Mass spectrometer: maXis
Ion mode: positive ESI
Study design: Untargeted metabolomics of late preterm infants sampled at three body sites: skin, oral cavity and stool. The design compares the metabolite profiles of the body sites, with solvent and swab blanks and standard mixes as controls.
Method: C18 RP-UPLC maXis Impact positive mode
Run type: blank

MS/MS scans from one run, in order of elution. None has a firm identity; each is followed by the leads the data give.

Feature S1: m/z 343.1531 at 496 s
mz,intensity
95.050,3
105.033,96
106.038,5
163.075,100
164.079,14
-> [M+H]+ of C20H22O5; best candidate, uncertain: Di(propylene glycol) dibenzoate, CC(COCC(C)OC(=O)c1ccccc1)OC(=O)c1ccccc1. Likely class: Benzene and substituted derivatives. Confidence 0.61.
Ranked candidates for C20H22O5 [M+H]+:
  0.61 Di(propylene glycol) dibenzoate, CC(COCC(C)OC(=O)c1ccccc1)OC(=O)c1ccccc1
  0.11 2-(2-benzoyloxypropoxy)propyl benzoate, CC(COC(=O)c1ccccc1)OCC(C)OC(=O)c1ccccc1
  0.10 3-(3-benzoyloxypropoxy)propyl benzoate, O=C(OCCCOCCCOC(=O)c1ccccc1)c1ccccc1
  0.09 2-(1-benzoyloxypropan-2-yloxy)propyl benzoate, CC(COC(=O)c1ccccc1)OC(C)COC(=O)c1ccccc1
  0.09 something else
Peaks:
  163.075 C10H11O2+
  105.033 C7H5O+

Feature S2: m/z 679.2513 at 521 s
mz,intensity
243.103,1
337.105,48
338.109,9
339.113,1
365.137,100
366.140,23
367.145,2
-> Ranked ion formulas (unconfirmed): C40H39O10+, score 0.13. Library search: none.

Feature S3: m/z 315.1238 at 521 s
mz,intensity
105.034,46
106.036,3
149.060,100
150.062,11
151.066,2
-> [M+H]+ of C18H18O5; probably Diethylene glycol dibenzoate, O=C(OCCOCCOC(=O)c1ccccc1)c1ccccc1 or a near isomer. Confidence 0.89.
Ranked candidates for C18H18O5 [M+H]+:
  0.42 Diethylene glycol dibenzoate, O=C(OCCOCCOC(=O)c1ccccc1)c1ccccc1
  0.58 something else
Peaks:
  149.060 C9H9O2+
  105.034 C7H5O+

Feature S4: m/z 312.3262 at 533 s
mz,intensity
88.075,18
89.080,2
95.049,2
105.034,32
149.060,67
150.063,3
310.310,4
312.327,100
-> Ion formula C20H42NO+; adduct and structure open. This scan alone may not settle the call.

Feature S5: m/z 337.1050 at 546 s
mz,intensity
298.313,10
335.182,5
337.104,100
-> Best ion formula, uncertain: C18H18NaO5+. This scan alone may not settle the call.

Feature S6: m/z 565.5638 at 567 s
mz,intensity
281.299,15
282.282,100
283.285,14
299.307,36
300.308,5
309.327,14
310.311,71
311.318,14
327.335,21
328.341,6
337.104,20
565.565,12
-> [M+H]+ of C36H72N2O2; probably N-[2-(hexadecanoylamino)ethyl]octadecanamide, CCCCCCCCCCCCCCCCCC(=O)NCCNC(=O)CCCCCCCCCCCCCCC or a near isomer. Likely class: Fatty Acyls. Confidence 0.73.
Ranked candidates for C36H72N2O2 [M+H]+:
  0.73 N-[2-(hexadecanoylamino)ethyl]octadecanamide, CCCCCCCCCCCCCCCCCC(=O)NCCNC(=O)CCCCCCCCCCCCCCC
  0.27 something else
Peaks:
  565.565 C36H73N2O2+ precursor
  327.335 C20H43N2O+
  310.311 C20H40NO+
  309.327 C20H41N2+
  299.307 C18H39N2O+
  282.282 C18H36NO+
  281.299 C18H37N2+

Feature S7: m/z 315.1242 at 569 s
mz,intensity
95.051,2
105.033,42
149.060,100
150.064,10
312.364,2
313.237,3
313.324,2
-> [M+H]+ of C18H18O5; probably Diethylene glycol dibenzoate, O=C(OCCOCCOC(=O)c1ccccc1)c1ccccc1 or a near isomer. Confidence 0.89.
Ranked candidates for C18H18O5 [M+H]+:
  0.45 Diethylene glycol dibenzoate, O=C(OCCOCCOC(=O)c1ccccc1)c1ccccc1
  0.55 something else
Peaks:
  149.060 C9H9O2+
  105.033 C7H5O+

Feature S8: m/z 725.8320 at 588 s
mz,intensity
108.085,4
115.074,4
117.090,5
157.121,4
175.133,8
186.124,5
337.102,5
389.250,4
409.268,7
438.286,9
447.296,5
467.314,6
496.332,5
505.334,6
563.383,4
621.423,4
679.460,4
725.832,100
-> No formula scored well. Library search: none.

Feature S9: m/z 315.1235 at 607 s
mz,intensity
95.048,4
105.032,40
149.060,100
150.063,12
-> [M+H]+ of C18H18O5; probably Diethylene glycol dibenzoate, O=C(OCCOCCOC(=O)c1ccccc1)c1ccccc1 or a near isomer. Confidence 0.89.
Ranked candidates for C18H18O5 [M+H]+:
  0.42 Diethylene glycol dibenzoate, O=C(OCCOCCOC(=O)c1ccccc1)c1ccccc1
  0.58 something else
Peaks:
  149.060 C9H9O2+
  105.032 C7H5O+

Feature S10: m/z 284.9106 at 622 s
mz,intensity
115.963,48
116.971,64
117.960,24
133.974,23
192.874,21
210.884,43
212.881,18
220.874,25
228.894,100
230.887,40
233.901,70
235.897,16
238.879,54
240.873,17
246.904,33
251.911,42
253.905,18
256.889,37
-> Reads as inorganic or metal-containing ion. Confidence 0.80.

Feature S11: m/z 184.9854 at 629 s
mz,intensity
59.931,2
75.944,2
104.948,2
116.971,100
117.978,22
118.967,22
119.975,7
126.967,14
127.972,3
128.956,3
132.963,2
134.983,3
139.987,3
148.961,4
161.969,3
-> Reads as inorganic or metal-containing ion. Confidence 0.80.

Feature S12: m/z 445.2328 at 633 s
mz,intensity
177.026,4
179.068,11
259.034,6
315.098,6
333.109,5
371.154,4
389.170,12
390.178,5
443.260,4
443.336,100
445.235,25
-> Best ion formula, uncertain: C20H39NaO7P+. Much of the strong signal is not assigned to this ion.

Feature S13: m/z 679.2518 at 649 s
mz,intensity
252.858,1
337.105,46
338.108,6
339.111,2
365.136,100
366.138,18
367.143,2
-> Ranked ion formulas (unconfirmed): C40H39O10+, score 0.12. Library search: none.

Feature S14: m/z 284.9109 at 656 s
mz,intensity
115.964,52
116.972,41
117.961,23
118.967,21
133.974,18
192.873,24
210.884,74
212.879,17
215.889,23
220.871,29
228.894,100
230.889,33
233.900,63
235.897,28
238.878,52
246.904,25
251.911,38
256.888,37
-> Reads as inorganic or metal-containing ion. Confidence 0.80.

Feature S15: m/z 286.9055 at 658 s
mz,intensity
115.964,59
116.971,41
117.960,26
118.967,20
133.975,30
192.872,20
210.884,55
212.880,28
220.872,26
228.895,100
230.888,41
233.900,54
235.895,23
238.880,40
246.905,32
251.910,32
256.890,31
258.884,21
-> Reads as inorganic or metal-containing ion. Confidence 0.80.
